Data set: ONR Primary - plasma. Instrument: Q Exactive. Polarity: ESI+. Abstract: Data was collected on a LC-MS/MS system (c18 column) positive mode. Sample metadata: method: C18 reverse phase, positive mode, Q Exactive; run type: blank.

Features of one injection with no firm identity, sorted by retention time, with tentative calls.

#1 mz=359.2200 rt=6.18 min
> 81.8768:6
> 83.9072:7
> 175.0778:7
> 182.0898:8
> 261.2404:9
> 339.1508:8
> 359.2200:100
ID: Best ion formula, uncertain: C20H32NaO4+. A better scan would help confirm this.

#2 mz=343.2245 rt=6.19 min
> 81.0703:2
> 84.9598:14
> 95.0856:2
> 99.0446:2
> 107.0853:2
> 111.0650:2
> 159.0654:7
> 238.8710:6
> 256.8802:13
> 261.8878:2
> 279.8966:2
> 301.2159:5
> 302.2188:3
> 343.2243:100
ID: Best ion formula, uncertain: C20H32NaO3+. This ion alone may not settle the call.

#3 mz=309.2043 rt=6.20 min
> 67.0546:8 <C5H7+>
> 71.0496:7 <C4H7O+>
> 71.0858:8 <C5H11+>
> 81.0700:14 <C6H9+>
> 95.0492:10 <C6H7O+>
> 95.0857:14 <C7H11+>
> 107.0854:8 <C8H11+>
> 109.1012:7 <C8H13+>
> 193.1222:100 <C12H17O2+>
> 221.1509:7
> 291.1955:8 <C18H27O3+ (loss of H2O)>
> 291.2316:24
> 292.2340:7
> 309.2041:16 <C18H29O4+ precursor>
ID: Best ion formula, uncertain: C18H29O4+. A better scan would help confirm this. (p = 0.62)

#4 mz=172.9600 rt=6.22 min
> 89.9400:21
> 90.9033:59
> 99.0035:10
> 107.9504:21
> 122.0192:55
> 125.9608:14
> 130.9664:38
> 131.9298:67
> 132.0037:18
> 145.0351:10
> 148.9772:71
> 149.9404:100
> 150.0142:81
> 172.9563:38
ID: Reads as inorganic or metal-containing ion. (p = 0.80)

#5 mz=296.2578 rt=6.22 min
> 57.0703:80 <C4H9+>
> 67.0546:38 <C5H7+>
> 71.0858:28 <C5H11+>
> 81.0700:57 <C6H9+>
> 93.0698:27 <C7H9+>
> 95.0856:74 <C7H11+>
> 109.1011:57 <C8H13+>
> 127.1116:66 <C8H15O+>
> 135.1170:40 <C10H15+>
> 169.1223:36 <C10H17O2+>
> 232.9279:100
> 250.9384:45
> 255.9436:26
> 279.2312:97 <C18H31O2+ (loss of NH3)>
ID: Ion C18H34NO2+, likely [M+NH4]+ of C18H30O2; structure open. (p = 0.83)

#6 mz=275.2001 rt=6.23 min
> 57.0703:9 <C4H9+>
> 81.0700:18 <C6H9+>
> 95.0854:9 <C7H11+>
> 99.9870:30
> 131.0856:19 <C10H11+>
> 145.1012:10 <C11H13+>
> 149.0960:17 <C10H13O+>
> 159.1168:9 <C12H15+>
> 173.1324:20 <C13H17+>
> 191.1434:10 <C13H19O+ (loss of C5H8O)>
> 210.9500:27
> 211.9842:16
> 257.1907:18 <C18H25O+ (loss of H2O)>
> 275.2003:100 <C18H27O2+ precursor>
ID: Composition C18H27O2+; not identified further. (p = 1.00)

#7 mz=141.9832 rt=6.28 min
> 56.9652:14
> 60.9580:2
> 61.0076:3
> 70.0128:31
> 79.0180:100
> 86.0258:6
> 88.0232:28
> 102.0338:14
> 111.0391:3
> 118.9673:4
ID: Small ions: 79.0180 C5H3O+.

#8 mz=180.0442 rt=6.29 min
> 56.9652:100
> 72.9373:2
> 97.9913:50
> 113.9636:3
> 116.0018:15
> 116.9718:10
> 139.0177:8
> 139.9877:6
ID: Likely calcium adduct ion: CaC6H10N3O+. (p = 0.94)

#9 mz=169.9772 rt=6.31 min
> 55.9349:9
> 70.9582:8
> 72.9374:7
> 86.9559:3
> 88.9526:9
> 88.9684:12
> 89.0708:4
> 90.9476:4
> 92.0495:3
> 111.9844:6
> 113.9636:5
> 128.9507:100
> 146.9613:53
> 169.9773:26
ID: Reads as inorganic or metal-containing ion. (p = 0.80)

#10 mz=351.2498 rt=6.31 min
> 57.0705:3 <C4H9+>
> 71.0860:3 <C5H11+>
> 84.9599:3
> 89.0599:3
> 95.0854:5 <C7H11+>
> 112.8593:2
> 139.0367:3 <C5H8NaO3+>
> 165.0524:3 <C7H10NaO3+>
> 195.0997:3 <C9H16NaO3+>
> 277.1778:4 <C15H26NaO3+ (loss of C4H10O)>
> 311.1887:5
> 329.3721:3
> 351.2512:100 <C19H36NaO4+ precursor>
ID: Ion C19H36NaO4+, likely [M+Na]+ of C19H36O4; structure open. A better scan would help confirm this. (p = 0.87)

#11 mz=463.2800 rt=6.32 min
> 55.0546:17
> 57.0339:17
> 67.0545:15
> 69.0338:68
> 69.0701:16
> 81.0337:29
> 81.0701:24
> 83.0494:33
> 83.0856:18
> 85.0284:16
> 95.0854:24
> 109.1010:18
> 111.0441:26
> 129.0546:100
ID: Candidate ion formulas, none certain: C25H39N2O6+ (score 0.46, explains 100%); C23H44O7P+ (score 0.10, explains 100%). Small ions: 129.0546 C6H9O3+, 111.0441 C6H7O2+, 109.1010 C8H13+, 95.0854 C7H11+, 85.0284 C4H5O2+, 83.0856 C6H11+, 83.0494 C5H7O+, 81.0701 C6H9+, 81.0337 C5H5O+, 69.0701 C5H9+, 69.0338 C4H5O+, 67.0545 C5H7+, 57.0339 C3H5O+, 55.0546 C4H7+.

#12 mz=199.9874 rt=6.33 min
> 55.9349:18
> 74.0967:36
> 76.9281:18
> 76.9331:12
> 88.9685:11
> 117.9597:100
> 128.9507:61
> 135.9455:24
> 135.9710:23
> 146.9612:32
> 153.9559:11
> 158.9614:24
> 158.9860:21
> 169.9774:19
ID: Reads as inorganic or metal-containing ion. (p = 0.80)

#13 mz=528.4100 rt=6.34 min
> 54.0161:3
> 57.0703:23 <C4H9+>
> 59.0498:5 <C3H7O+>
> 71.0858:29 <C5H11+>
> 85.1012:23 <C6H13+>
> 89.0598:100 <C4H9O2+>
> 90.0633:4
> 119.0860:7 <C9H11+>
> 133.0860:43 <C6H13O3+>
> 177.1120:9 <C8H17O4+>
> 191.2466:4
> 229.2142:5
> 465.1750:4
ID: Tentatively CCCCCCCCCCOCCOCCOCCOCCOCCOCCOCCOCCO or a related isomer (C26H54O9, [M+NH4]+). Class: Organooxygen compounds. (p = 0.52).
Structure candidates for C26H54O9 [M+NH4]+, most likely first: 0.52 CCCCCCCCCCOCCOCCOCCOCCOCCOCCOCCOCCO; 0.48 none of these

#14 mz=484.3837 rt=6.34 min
> 57.0704:19 <C4H9+>
> 69.0338:15 <C4H5O+>
> 69.0700:5 <C5H9+>
> 71.0857:43 <C5H11+>
> 83.0493:5 <C5H7O+>
> 83.0856:4 <C6H11+>
> 85.1013:27 <C6H13+>
> 89.0597:100 <C4H9O2+>
> 122.0857:4
> 129.0547:6 <C6H9O3+>
> 133.0858:58 <C6H13O3+>
> 154.9857:4
> 177.1127:15 <C8H17O4+>
> 210.7509:5
ID: Tentatively CCCCCCCCCCOCCOCCOCCOCCOCCOCCOCCO or a related isomer (C24H50O8, [M+NH4]+). Class: Organooxygen compounds. (p = 0.68).
Structure candidates for C24H50O8 [M+NH4]+, most likely first: 0.68 CCCCCCCCCCOCCOCCOCCOCCOCCOCCOCCO; 0.32 none of these

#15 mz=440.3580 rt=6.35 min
> 57.0703:20 <C4H9+>
> 69.0337:4 <C4H5O+>
> 71.0858:28 <C5H11+>
> 75.9853:4
> 80.9481:4
> 85.1013:27 <C6H13+>
> 89.0597:100 <C4H9O2+>
> 129.0544:9 <C6H9O3+>
> 133.0858:49 <C6H13O3+>
> 166.0710:5 <C5H12NO5+>
> 177.1122:4 <C8H17O4+>
> 256.1877:4
> 283.1746:6 <C12H27O7+>
> 405.2591:5
ID: Tentatively CCCCCCCCCCOCCOCCOCCOCCOCCOCCO or a related isomer (C22H46O7, [M+NH4]+). Class: Organooxygen compounds. (p = 0.61).
Structure candidates for C22H46O7 [M+NH4]+, most likely first: 0.61 CCCCCCCCCCOCCOCCOCCOCCOCCOCCO; 0.06 CC(C)CCCCCCCOCCOCCOCCOCCOCCOCCO; 0.33 none of these

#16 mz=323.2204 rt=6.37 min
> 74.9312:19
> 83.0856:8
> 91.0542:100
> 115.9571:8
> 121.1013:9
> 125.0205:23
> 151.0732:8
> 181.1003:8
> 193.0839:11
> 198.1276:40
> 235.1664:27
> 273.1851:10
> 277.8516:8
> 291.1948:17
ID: Mass differences fit CH4O to 291.1948. Small ions: 121.1013 C9H13+, 91.0542 C7H7+, 83.0856 C6H11+.

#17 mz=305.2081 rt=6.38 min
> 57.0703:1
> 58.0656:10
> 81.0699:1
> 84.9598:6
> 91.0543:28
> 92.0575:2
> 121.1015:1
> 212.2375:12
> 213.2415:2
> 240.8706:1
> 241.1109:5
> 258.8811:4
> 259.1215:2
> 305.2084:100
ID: Composition C17H30NaO3+; not identified further. This ion alone may not settle the call.

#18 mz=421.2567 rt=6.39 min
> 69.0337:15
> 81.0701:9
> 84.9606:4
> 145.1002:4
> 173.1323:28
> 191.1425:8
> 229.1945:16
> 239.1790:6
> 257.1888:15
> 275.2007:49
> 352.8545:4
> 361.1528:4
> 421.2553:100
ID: Candidate ion formulas, none certain: C24H37O6+ (score 0.29, explains 80%). Small ions: 173.1323 C13H17+, 81.0701 C6H9+, 69.0337 C4H5O+.

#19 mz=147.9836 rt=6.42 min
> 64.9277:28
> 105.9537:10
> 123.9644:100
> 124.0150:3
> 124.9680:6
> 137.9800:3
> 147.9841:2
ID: Reads as inorganic or metal-containing ion. (p = 0.80)

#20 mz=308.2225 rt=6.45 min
> 57.0703:8 <C4H9+>
> 67.0547:8 <C5H7+>
> 72.9373:6
> 81.0696:12 <C6H9+>
> 83.0856:8 <C6H11+>
> 85.0600:6
> 95.0856:8 <C7H11+>
> 133.1015:7 <C10H13+>
> 141.9579:8
> 162.0242:6
> 220.9054:11
> 243.9237:6
> 299.3691:6
> 308.2227:100 <C18H30NO3+ precursor>
ID: Best ion formula, uncertain: C18H30NO3+. (p = 0.84)

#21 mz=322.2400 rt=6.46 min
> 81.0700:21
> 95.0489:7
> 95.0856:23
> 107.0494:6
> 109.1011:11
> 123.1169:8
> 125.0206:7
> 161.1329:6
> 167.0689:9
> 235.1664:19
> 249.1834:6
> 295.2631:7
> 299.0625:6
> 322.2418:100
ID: Small ions: 161.1329 C12H17+, 109.1011 C8H13+, 107.0494 C7H7O+, 95.0856 C7H11+, 81.0700 C6H9+.

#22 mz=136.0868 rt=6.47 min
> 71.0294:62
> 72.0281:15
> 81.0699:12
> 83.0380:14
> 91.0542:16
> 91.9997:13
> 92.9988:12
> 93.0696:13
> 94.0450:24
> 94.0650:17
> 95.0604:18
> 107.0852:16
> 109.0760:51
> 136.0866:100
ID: Composition C7H10N3+; not identified further.

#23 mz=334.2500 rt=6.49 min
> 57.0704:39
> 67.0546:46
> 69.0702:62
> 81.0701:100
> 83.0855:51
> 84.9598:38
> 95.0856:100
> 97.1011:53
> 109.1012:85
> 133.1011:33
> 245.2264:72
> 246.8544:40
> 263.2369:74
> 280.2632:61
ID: Small ions: 133.1011 C10H13+, 109.1012 C8H13+, 97.1011 C7H13+, 95.0856 C7H11+, 83.0855 C6H11+, 81.0701 C6H9+, 69.0702 C5H9+, 67.0546 C5H7+, 57.0704 C4H9+.

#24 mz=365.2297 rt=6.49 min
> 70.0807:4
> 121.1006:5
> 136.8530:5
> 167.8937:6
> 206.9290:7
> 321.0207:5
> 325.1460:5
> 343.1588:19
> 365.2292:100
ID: Best ion formula, uncertain: C19H34NaO5+. This ion alone may not settle the call.

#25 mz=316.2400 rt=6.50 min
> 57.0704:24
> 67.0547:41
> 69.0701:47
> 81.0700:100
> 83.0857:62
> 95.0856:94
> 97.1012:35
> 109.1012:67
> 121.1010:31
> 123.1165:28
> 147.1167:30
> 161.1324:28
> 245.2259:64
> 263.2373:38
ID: Small ions: 161.1324 C12H17+, 147.1167 C11H15+, 123.1165 C9H15+, 121.1010 C9H13+, 109.1012 C8H13+, 97.1012 C7H13+, 95.0856 C7H11+, 83.0857 C6H11+, 81.0700 C6H9+, 69.0701 C5H9+, 67.0547 C5H7+, 57.0704 C4H9+.

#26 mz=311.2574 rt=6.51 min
> 67.0546:38 <C5H7+>
> 71.0858:100 <C5H11+>
> 81.0700:75 <C6H9+>
> 83.0856:28 <C6H11+>
> 85.1014:42 <C6H13+>
> 95.0854:69 <C7H11+>
> 99.0804:77 <C6H11O+>
> 109.1012:36 <C8H13+>
> 113.0962:40 <C7H13O+>
> 133.1012:25 <C10H13+>
> 147.1168:47 <C11H15+>
> 243.2101:28 <C18H27+ (loss of CH8O3)>
> 261.2214:28 <C18H29O+ (loss of CH6O2)>
> 279.2313:76 <C18H31O2+ (loss of CH4O)>
ID: A weak lead: FA 18:2;O methyl ester, C19H34O3, [M+H]+. (p = 0.65)

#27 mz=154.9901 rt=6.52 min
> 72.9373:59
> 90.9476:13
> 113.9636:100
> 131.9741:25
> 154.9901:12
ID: Reads as inorganic or metal-containing ion. (p = 0.80)

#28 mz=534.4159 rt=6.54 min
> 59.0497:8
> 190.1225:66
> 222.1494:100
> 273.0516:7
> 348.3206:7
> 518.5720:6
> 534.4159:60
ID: Candidate ion formulas, none certain: C32H56NO5+ (score 0.68, explains 73%). If C32H56NO5+: peaks explained: 222.1494 C13H20NO2+, 190.1225 C12H16NO+, 59.0497 C3H7O+.

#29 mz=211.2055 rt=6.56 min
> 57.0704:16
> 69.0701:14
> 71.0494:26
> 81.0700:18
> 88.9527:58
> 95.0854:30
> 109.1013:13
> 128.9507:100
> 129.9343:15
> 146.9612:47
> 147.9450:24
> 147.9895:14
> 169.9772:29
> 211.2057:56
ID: Composition C14H27O+; not identified further. A better scan would help confirm this. Much of the strong signal is not assigned to this ion.
